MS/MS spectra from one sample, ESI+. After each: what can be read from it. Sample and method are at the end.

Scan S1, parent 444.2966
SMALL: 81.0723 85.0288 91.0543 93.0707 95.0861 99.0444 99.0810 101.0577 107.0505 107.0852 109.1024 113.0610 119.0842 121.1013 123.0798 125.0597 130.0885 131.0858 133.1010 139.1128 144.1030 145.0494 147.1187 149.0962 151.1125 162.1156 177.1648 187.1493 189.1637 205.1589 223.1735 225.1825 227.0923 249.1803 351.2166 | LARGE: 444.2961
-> Tentative composition C23H42NO7+. This scan alone may not settle the call. Retention time: 248 s.

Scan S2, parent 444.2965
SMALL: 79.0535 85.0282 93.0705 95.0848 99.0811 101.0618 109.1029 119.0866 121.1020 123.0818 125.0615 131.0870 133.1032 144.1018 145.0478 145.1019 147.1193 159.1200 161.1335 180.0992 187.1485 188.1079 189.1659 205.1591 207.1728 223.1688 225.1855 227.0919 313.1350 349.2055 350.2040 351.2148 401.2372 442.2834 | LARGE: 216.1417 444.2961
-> Tentative composition C23H42NO7+. This scan alone may not settle the call. Retention time: 249 s.

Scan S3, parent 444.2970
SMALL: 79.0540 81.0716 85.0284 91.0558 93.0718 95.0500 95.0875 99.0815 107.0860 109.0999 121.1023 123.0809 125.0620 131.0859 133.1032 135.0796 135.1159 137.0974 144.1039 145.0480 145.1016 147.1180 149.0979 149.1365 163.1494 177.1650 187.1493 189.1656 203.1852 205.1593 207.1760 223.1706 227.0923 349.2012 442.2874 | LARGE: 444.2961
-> Fragments: 205.1593 C14H21O+, 85.0284 C4H5O2+. Tentative composition C23H42NO7+. Retention time: 250 s.

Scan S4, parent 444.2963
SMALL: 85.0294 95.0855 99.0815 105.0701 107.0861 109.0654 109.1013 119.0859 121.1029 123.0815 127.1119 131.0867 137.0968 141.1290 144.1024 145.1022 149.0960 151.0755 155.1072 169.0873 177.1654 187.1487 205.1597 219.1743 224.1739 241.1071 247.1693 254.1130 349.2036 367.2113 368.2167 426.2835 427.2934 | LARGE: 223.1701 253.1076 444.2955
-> Peaks explained: 223.1701 C14H23O2+, 155.1072 C9H15O2+. Tentative composition C23H42NO7+. Retention time: 255 s.

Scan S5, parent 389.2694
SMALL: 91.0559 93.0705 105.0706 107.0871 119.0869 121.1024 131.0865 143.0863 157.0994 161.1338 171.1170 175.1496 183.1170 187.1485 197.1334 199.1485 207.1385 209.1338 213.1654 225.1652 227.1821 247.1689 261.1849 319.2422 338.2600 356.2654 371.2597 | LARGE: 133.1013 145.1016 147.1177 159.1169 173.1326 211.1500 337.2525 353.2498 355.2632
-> Losses from the precursor: H2O to 371.2597, 2 H2O to 353.2498. Composition C24H37O4+; not identified further. Likely class: Steroids and steroid derivatives. Retention time: 262 s.

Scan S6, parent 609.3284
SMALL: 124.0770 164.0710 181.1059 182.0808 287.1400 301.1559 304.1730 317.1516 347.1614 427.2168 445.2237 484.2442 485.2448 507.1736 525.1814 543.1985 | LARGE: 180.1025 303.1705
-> Ion C33H45N4O7+, likely [M+H]+ of C33H44N4O7; structure open. Likely class: Tetrapyrroles and derivatives. Retention time: 273 s.
Chance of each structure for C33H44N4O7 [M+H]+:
CCC1=C(C)C(Cc2[nH]c(Cc3[nH]c(CC4NC(=O)C(C)=C4CCO)c(C)c3CCC(=O)O)c(CCC(=O)O)c2C)NC1=O 0.30
CC=C1C(=O)NC(Cc2[nH]c(Cc3[nH]c(=CC4NC(=O)C(C)C4CC)c(=CO)c3CCC(=O)O)c(CCC(=O)O)c2C)C1C 0.04
CCC1C(=O)NC(Cc2[nH]c(Cc3[nH]c(C=C4NC(=O)C(C)C4CC)c(C)c3CCC(=O)O)c(CCC(=O)O)c2C)C1=CO 0.04
not listed 0.62

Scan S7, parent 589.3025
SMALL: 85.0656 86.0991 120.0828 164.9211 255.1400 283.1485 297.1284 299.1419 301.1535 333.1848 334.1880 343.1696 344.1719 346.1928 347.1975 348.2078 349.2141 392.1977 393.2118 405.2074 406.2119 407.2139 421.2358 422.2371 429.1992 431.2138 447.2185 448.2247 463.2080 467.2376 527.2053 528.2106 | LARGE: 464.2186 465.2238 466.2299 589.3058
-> Peaks explained: 464.2186 C26H30N3O5+, 421.2358 C22H33N2O6+. Ion C33H41N4O6+, likely [M+H]+ of C33H40N4O6; structure open. Likely class: Tetrapyrroles and derivatives. Retention time: 285 s.
Chance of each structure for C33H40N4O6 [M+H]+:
CC=C1C(=CC2=NC(=Cc3[nH]c(CC4NC(=O)C(CC)=C4C)c(C)c3CCC(=O)O)C(CCC(=O)O)=C2C)NC(=O)C1C (in silico) 0.13
not listed 0.87

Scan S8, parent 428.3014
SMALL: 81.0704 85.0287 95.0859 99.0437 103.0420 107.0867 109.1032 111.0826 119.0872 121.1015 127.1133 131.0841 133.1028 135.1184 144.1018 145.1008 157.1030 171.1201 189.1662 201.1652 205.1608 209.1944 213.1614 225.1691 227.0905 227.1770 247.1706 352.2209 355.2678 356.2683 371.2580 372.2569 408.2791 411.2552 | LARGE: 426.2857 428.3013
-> Fragment formulas: 133.1028 C10H13+, 121.1015 C9H13+, 107.0867 C8H11+, 81.0704 C6H9+. Tentative composition C23H42NO6+. Retention time: 294 s.

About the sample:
Species: Acinonyx jubatus
MS platform: maXis
Health: healthy
Method: C18 positive ESI maXis
Material: feces
Treatment: original diet (Special Beef)
Dataset: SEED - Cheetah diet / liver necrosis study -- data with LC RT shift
